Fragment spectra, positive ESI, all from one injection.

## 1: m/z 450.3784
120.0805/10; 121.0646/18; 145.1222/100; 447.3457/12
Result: Best ion formula, uncertain: C24H52NO6+. Estimated probability 0.51. Retention 5.6 min.
Peak formulas, by exact mass: 145.1222 C8H17O2+; 121.0646 C8H9O+

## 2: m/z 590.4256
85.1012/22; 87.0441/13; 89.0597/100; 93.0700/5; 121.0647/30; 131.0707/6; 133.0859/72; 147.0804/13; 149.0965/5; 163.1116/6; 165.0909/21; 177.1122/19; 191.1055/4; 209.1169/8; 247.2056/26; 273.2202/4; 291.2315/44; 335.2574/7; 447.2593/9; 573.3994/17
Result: [M+NH4]+ of C31H56O9; a weak lead is CCCCCCCCCc1ccc(OCCOCCOCCOCCOCCOCCOCCOCCO)cc1 or something close to it. Estimated probability 0.52. Retention 5.6 min.
Structure candidates for C31H56O9 [M+NH4]+, most likely first: 30% CCCCCCCCCc1ccc(OCCOCCOCCOCCOCCOCCOCCOCCO)cc1; 20% CCCCCCC(C)(C)c1ccc(OCCOCCOCCOCCOCCOCCOCCOCCO)cc1; 50% other
Peak formulas, by exact mass: 573.3994 C31H57O9+ (loss of NH3); 447.2593 C22H39O9+ (loss of C9H21N); 291.2315 C19H31O2+; 273.2202 C19H29O+; 247.2056 C17H27O+; 209.1169 C12H17O3+; 165.0909 C10H13O2+; 163.1116 C11H15O+; 149.0965 C10H13O+; 147.0804 C10H11O+; 131.0707 C6H11O3+; 121.0647 C8H9O+; 93.0700 C7H9+; 87.0441 C4H7O2+; 85.1012 C6H13+

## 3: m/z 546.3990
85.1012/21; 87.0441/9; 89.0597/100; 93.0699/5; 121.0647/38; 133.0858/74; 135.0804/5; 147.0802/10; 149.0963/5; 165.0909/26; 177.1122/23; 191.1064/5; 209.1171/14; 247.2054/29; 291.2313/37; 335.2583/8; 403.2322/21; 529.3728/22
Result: [M+NH4]+ of C29H52O8; a weak lead is CCCCCCCCCc1ccc(OCCOCCOCCOCCOCCOCCOCCO)cc1 or something close to it. Class: Benzene and substituted derivatives. Estimated probability 0.52. Retention 5.6 min.
Structure candidates for C29H52O8 [M+NH4]+, most likely first: 22% CCCCCCCCCc1ccc(OCCOCCOCCOCCOCCOCCOCCO)cc1; 18% CCCCCCC(C)(C)c1ccc(OCCOCCOCCOCCOCCOCCOCCO)cc1; 60% other
Peak formulas, by exact mass: 529.3728 C29H53O8+ (loss of NH3); 403.2322 C20H35O8+ (loss of C9H21N); 291.2313 C19H31O2+; 247.2054 C17H27O+; 209.1171 C12H17O3+; 191.1064 C12H15O2+; 165.0909 C10H13O2+; 149.0963 C10H13O+; 147.0802 C10H11O+; 135.0804 C9H11O+; 121.0647 C8H9O+; 93.0699 C7H9+; 87.0441 C4H7O2+; 85.1012 C6H13+

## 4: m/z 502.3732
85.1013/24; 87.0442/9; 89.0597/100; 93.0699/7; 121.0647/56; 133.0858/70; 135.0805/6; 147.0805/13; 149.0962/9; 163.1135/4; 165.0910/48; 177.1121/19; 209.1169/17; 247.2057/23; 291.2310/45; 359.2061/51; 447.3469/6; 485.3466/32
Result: [M+NH4]+ of C27H48O7; a weak lead is CCCCCCCCCc1ccc(OCCOCCOCCOCCOCCOCCO)cc1 or something close to it. Class: Benzene and substituted derivatives. Estimated probability 0.51. Retention 5.6 min.
Structure candidates for C27H48O7 [M+NH4]+, most likely first: 21% CCCCCCC(C)(C)c1ccc(OCCOCCOCCOCCOCCOCCO)cc1; 14% CCCCCCCCCc1ccc(OCCOCCOCCOCCOCCOCCO)cc1; 65% other
Peak formulas, by exact mass: 485.3466 C27H49O7+ (loss of NH3); 359.2061 C18H31O7+ (loss of C9H21N); 247.2057 C17H27O+; 209.1169 C12H17O3+; 165.0910 C10H13O2+; 149.0962 C10H13O+; 147.0805 C10H11O+; 135.0805 C9H11O+; 121.0647 C8H9O+; 93.0699 C7H9+; 87.0442 C4H7O2+; 85.1013 C6H13+

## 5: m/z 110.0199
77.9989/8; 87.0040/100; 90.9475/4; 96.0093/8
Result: Probably not a sample metabolite as such: magnesium adduct ion, MgC2H4N3O+. A better scan would help confirm this. Estimated probability 0.90. Retention 5.7 min.

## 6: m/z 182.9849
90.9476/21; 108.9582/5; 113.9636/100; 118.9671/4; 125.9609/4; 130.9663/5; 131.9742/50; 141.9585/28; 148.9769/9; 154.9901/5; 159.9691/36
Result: Reads as inorganic or metal-containing ion. Estimated probability 0.80. Retention 5.7 min.

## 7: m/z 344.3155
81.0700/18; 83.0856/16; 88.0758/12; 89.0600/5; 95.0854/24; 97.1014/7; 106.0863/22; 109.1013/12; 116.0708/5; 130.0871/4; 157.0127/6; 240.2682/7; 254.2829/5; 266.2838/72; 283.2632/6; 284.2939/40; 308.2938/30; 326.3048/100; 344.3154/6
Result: Likely the lipid Cer 20:0;O2 (C20H41NO3, [M+H]+). Estimated probability 0.87. Retention 5.7 min.
Peak formulas, by exact mass: 344.3154 C20H42NO3+ (precursor); 326.3048 C20H40NO2+ (loss of H2O); 308.2938 C20H38NO+ (loss of 2 H2O); 284.2939 C18H38NO+ (loss of C2H4O2); 283.2632 C18H35O2+ (loss of C2H7NO); 266.2838 C18H36N+ (loss of C2H6O3); 240.2682 C16H34N+ (loss of C4H8O3); 130.0871 C6H12NO2+; 116.0708 C5H10NO2+; 109.1013 C8H13+; 106.0863 C4H12NO2+; 97.1014 C7H13+; 95.0854 C7H11+; 88.0758 C4H10NO+; 83.0856 C6H11+; 81.0700 C6H9+

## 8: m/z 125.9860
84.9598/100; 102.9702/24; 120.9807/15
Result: Probably not a sample metabolite as such: calcium adduct ion, CaC3H4NO2+. Estimated probability 0.65. Retention 5.7 min.

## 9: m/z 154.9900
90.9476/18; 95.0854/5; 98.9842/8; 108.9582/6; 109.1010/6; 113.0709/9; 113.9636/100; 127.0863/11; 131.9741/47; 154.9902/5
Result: Reads as inorganic or metal-containing ion. Estimated probability 0.80. Retention 5.8 min.

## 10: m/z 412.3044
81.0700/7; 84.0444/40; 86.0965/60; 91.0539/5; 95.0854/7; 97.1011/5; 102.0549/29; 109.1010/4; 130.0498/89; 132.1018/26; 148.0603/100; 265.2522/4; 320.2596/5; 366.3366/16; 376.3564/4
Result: A weak lead: FA 18:1 amide of glutamic acid, C23H41NO5, [M+H]+. Estimated probability 0.51. Retention 5.8 min.
Peak formulas, by exact mass: 265.2522 C18H33O+ (loss of C5H9NO4); 148.0603 C5H10NO4+; 132.1018 C6H14NO2+; 130.0498 C5H8NO3+; 109.1010 C8H13+; 102.0549 C4H8NO2+; 97.1011 C7H13+; 95.0854 C7H11+; 91.0539 C7H7+; 86.0965 C5H12N+; 84.0444 C4H6NO+; 81.0700 C6H9+

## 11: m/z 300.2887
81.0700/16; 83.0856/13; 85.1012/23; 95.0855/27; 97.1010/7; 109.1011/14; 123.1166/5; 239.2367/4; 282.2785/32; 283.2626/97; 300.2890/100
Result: [M+H]+ of C18H37NO2; probably Palmitoylethanolamide, CCCCCCCCCCCCCCCC(=O)NCCO or a near isomer. Class: Organonitrogen compounds. Estimated probability 0.76. Retention 5.9 min.
Structure candidates for C18H37NO2 [M+H]+, most likely first: 76% Palmitoylethanolamide, CCCCCCCCCCCCCCCC(=O)NCCO; 4% 2-aminoethyl hexadecanoate, CCCCCCCCCCCCCCCC(=O)OCCN; 20% other
Peak formulas, by exact mass: 300.2890 C18H38NO2+ (precursor); 283.2626 C18H35O2+ (loss of NH3); 282.2785 C18H36NO+ (loss of H2O); 239.2367 C16H31O+ (loss of C2H7NO); 123.1166 C9H15+ (loss of C9H23NO2); 109.1011 C8H13+ (loss of C10H25NO2); 97.1010 C7H13+; 95.0855 C7H11+; 85.1012 C6H13+; 83.0856 C6H11+; 81.0700 C6H9+

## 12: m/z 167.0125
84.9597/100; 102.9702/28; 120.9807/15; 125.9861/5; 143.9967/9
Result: Reads as inorganic or metal-containing ion. Estimated probability 0.80. Retention 5.9 min.

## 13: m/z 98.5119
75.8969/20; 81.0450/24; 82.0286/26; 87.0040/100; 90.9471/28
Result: No formula scored well. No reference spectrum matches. Retention 5.9 min.

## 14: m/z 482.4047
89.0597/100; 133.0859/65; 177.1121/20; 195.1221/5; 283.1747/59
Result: Ion C25H56NO7+, likely [M+NH4]+ of C25H52O7; structure open. Class: Organooxygen compounds. Estimated probability 0.89. Retention 6.0 min.
Structure candidates for C25H52O7 [M+NH4]+, most likely first: 27% CCCCCCCCCCCCCOCCOCCOCCOCCOCCOCCO; 8% CCCCCCCCCCCC(C)OCCOCCOCCOCCOCCOCCO (in silico); 65% other
Peak formulas, by exact mass: 283.1747 C12H27O7+ (loss of C13H29N); 195.1221 C8H19O5+

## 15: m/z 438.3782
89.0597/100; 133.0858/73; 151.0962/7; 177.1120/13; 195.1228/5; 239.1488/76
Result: Ion C23H52NO6+, likely [M+NH4]+ of C23H48O6; structure open. Estimated probability 0.89. Retention 6.0 min.
Structure candidates for C23H48O6 [M+NH4]+, most likely first: 20% 2-[2-[2-[2-(2-tridecoxyethoxy)ethoxy]ethoxy]ethoxy]ethanol, CCCCCCCCCCCCCOCCOCCOCCOCCOCCO; 11% CCCCCCCCCCCC(C)OCCOCCOCCOCCOCCO (in silico); 69% other
Peak formulas, by exact mass: 239.1488 C10H23O6+ (loss of C13H29N); 195.1228 C8H19O5+; 151.0962 C6H15O4+

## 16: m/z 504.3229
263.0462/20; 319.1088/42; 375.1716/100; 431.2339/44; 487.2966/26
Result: [M+NH4]+ of C29H43O4P; best candidate, uncertain: CC(C)(C)c1cc2c(c(C(C)(C)C)c1)OP(=O)(O)Oc1c(cc(C(C)(C)C)cc1C(C)(C)C)C2. Estimated probability 0.63. Retention 6.0 min.
Structure candidates for C29H43O4P [M+NH4]+, most likely first: 63% CC(C)(C)c1cc2c(c(C(C)(C)C)c1)OP(=O)(O)Oc1c(cc(C(C)(C)C)cc1C(C)(C)C)C2; 37% other
Peak formulas, by exact mass: 487.2966 C29H44O4P+ (loss of NH3); 431.2339 C25H36O4P+ (loss of C4H11N); 375.1716 C21H28O4P+ (loss of C8H19N); 319.1088 C17H20O4P+ (loss of C12H27N); 263.0462 C13H12O4P+

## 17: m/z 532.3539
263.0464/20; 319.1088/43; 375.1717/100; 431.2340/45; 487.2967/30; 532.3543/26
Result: Precursor loses C2H7N to 487.2967. Formula candidates: C31H51NO4P+ (100% of fragment height). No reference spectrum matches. Retention 6.0 min.

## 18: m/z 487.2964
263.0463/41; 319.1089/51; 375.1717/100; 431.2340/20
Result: [M+H]+ of C29H43O4P; best candidate, uncertain: CC(C)(C)c1cc2c(c(C(C)(C)C)c1)OP(=O)(O)Oc1c(cc(C(C)(C)C)cc1C(C)(C)C)C2. Class: Organic phosphoric acids and derivatives. Estimated probability 0.54. Retention 6.1 min.
Structure candidates for C29H43O4P [M+H]+, most likely first: 54% CC(C)(C)c1cc2c(c(C(C)(C)C)c1)OP(=O)(O)Oc1c(cc(C(C)(C)C)cc1C(C)(C)C)C2; 4% CC(C)(C)c1ccc2c(C(C)(C)C)c1Cc1c(C(C)(C)C)ccc(c1C(C)(C)C)OP(=O)(O)O2; 4% COP1(=O)Oc2c(cc(C(C)(C)C)cc2C(C)(C)C)-c2cc(C(C)(C)C)cc(C(C)(C)C)c2O1; 4% CC(C)(C)c1cc2c(c(C(C)(C)C)c1)Cc1c(cc(C(C)(C)C)cc1C(C)(C)C)OP(=O)(O)O2; 34% other
Peak formulas, by exact mass: 431.2340 C25H36O4P+ (loss of C4H8); 375.1717 C21H28O4P+ (loss of C8H16); 319.1089 C17H20O4P+ (loss of C12H24); 263.0463 C13H12O4P+

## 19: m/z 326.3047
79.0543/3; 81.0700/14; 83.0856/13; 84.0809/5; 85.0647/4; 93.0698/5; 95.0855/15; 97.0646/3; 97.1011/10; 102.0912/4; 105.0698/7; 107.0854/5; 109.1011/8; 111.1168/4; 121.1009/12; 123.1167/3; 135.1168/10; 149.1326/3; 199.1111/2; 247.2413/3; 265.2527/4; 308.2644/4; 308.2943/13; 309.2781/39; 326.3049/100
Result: A weak lead: NAE 18:1, C20H39NO2, [M+H]+. Estimated probability 0.52. Retention 6.1 min.
Peak formulas, by exact mass: 326.3049 C20H40NO2+ (precursor); 309.2781 C20H37O2+ (loss of NH3); 308.2943 C20H38NO+ (loss of H2O); 265.2527 C18H33O+ (loss of C2H7NO); 247.2413 C18H31+ (loss of C2H9NO2); 149.1326 C11H17+ (loss of C9H23NO2); 135.1168 C10H15+ (loss of C10H25NO2); 123.1167 C9H15+; 121.1009 C9H13+; 111.1168 C8H15+; 109.1011 C8H13+; 107.0854 C8H11+; 105.0698 C8H9+; 102.0912 C5H12NO+; 97.1011 C7H13+; 97.0646 C6H9O+; 95.0855 C7H11+; 93.0698 C7H9+; 85.0647 C5H9O+; 84.0809 C5H10N+; 83.0856 C6H11+; 81.0700 C6H9+; 79.0543 C6H7+

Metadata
Sample origin: Homo sapiens
Mass spectrometer: Q Exactive
Preparation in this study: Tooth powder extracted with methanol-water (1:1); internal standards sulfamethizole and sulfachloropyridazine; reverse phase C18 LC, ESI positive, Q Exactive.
Material: tooth powder
Extract: methanol-water (1:1)
Clinical group: no disease reported
Method: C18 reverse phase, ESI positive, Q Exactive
Study: phase2 1000 teeth
